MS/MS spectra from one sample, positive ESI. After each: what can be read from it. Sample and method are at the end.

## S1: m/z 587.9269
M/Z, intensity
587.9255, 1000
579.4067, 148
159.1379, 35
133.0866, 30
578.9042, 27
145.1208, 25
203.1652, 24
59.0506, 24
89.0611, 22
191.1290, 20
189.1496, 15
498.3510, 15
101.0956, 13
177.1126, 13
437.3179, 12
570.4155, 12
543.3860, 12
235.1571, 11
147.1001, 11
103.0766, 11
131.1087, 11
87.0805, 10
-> By mass alone: 133.0866 C6H13O3+, 87.0805 C5H11O+. Formula: undetermined. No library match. It comes off at 0.9 min.

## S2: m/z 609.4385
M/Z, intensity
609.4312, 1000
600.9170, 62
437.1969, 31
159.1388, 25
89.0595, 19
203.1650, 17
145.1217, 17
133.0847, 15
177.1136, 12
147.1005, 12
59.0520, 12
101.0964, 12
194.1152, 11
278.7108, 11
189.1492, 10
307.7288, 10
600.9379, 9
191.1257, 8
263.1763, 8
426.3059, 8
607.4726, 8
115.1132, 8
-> By mass alone: 159.1388 C9H19O2+, 101.0964 C6H13O+, 89.0595 C4H9O2+. Formula: undetermined. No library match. It comes off at 0.6 min.

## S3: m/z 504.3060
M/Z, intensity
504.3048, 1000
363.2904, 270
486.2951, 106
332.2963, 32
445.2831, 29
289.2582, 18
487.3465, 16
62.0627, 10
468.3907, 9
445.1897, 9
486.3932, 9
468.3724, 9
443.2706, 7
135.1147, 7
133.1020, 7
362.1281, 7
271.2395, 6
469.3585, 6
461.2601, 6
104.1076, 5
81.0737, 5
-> Neutral losses: H2O to 486.2951. Candidate ion formulas, none certain: C25H43N3NaO6+ 0.18. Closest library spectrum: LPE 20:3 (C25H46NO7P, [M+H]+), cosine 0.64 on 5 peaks; too weak to name it. It comes off at 1.6 min.

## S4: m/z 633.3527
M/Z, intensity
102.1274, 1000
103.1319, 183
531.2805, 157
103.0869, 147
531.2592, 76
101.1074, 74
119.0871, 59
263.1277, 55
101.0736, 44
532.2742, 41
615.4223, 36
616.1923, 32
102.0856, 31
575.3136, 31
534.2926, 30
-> By mass alone: 103.0869 C4H11N2O+, 102.1274 C6H16N+, 101.1074 C5H13N2+. Formula: undetermined. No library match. It comes off at 2.1 min.

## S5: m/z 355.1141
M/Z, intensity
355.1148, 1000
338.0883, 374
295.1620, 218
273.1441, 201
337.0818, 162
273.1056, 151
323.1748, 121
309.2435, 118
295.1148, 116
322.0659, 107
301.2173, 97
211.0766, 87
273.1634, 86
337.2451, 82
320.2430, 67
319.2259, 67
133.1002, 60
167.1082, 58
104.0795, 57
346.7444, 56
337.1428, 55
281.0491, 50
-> By mass alone: 133.1002 C10H13+. Formula: undetermined. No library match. It comes off at 0.5 min.

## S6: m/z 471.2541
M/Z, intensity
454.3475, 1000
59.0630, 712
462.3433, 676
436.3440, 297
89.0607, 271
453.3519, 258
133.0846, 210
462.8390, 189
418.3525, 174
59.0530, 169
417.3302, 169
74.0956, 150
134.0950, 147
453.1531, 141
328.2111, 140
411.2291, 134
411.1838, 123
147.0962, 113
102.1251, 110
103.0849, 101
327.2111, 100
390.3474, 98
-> By mass alone: 74.0956 C4H12N+. Formula: undetermined. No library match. It comes off at 0.9 min.

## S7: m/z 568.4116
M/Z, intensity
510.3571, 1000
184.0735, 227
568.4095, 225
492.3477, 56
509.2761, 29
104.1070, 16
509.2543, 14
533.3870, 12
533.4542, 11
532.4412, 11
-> Candidate ion formulas, none certain: C34H54N3O4+ 0.08. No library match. It comes off at 1.9 min.

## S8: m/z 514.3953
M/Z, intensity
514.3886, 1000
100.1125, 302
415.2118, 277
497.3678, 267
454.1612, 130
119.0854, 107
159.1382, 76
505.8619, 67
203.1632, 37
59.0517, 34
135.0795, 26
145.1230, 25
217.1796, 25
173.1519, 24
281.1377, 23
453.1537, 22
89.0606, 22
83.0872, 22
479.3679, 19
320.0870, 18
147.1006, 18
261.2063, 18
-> Neutral losses: NH3 to 497.3678. By mass alone: 159.1382 C9H19O2+, 145.1230 C8H17O2+, 119.0854 C9H11+, 100.1125 C6H14N+. Formula: undetermined. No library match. It comes off at 0.8 min.

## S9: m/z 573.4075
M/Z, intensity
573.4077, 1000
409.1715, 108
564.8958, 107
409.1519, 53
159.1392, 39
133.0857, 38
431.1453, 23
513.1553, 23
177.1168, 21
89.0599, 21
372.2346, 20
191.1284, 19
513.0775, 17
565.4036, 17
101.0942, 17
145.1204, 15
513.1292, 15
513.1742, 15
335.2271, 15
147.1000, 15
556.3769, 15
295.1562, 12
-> Neutral losses: NH3 to 556.3769. By mass alone: 89.0599 C4H9O2+. Formula: undetermined. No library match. It comes off at 0.5 min.

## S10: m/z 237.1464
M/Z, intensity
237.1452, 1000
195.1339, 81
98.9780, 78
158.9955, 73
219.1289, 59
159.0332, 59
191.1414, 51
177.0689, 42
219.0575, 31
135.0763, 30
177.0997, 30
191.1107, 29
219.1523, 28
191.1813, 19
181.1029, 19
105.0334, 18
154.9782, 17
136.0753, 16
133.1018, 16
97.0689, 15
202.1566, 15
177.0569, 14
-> Neutral losses: CH2O2 to 191.1414. Formula: undetermined. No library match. It comes off at 0.5 min.

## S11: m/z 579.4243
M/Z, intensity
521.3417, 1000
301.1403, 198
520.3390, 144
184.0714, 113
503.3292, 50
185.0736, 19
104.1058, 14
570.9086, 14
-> Candidate ion formulas, none certain: C32H60NaO7+ 0.08. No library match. It comes off at 1.3 min.

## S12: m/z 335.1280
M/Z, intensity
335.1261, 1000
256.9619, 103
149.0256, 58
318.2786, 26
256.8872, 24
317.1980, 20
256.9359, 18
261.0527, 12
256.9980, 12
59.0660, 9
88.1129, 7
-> Tentative composition C19H20NaO4+. Another ion of the same compound would help confirm this. It comes off at 0.1 min.

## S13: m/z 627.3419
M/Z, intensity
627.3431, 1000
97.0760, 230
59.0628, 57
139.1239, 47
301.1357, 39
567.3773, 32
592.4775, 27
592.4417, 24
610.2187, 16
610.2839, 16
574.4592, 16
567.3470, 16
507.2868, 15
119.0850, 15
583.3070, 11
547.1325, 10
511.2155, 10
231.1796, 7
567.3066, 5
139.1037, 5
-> By mass alone: 119.0850 C9H11+, 97.0760 C5H9N2+. Formula: undetermined. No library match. It comes off at 2.2 min.

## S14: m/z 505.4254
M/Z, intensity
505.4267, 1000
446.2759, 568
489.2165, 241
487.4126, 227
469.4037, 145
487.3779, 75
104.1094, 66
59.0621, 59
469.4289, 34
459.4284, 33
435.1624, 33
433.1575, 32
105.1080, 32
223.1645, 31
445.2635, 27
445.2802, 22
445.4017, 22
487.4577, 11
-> Neutral losses: H2O to 487.4126, 2 H2O to 469.4037. Formula: undetermined. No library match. It comes off at 2.1 min.

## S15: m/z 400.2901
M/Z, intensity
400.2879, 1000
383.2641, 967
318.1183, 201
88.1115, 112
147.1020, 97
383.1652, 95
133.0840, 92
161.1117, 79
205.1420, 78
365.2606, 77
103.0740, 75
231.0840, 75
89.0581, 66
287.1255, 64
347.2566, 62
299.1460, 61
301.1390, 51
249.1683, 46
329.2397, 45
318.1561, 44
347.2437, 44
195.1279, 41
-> Neutral losses: NH3 to 383.2641. By mass alone: 147.1020 C7H15O3+, 88.1115 C5H14N+. Formula: undetermined. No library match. It comes off at 0.5 min.

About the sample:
Organism or sample type: Homo sapiens
Study design: Serum from people with fatty liver disease (NAFLD/NASH) was collected at baseline and after 1 and 12 months of subcutaneous leptin treatment. The study asks how the serum metabolome changes during leptin administration.
Sample metadata: time: baseline; method: positive mode QTOF; material: serum; clinical group: fatty liver disease (NAFLD); treatment: subcutaneous leptin
Project: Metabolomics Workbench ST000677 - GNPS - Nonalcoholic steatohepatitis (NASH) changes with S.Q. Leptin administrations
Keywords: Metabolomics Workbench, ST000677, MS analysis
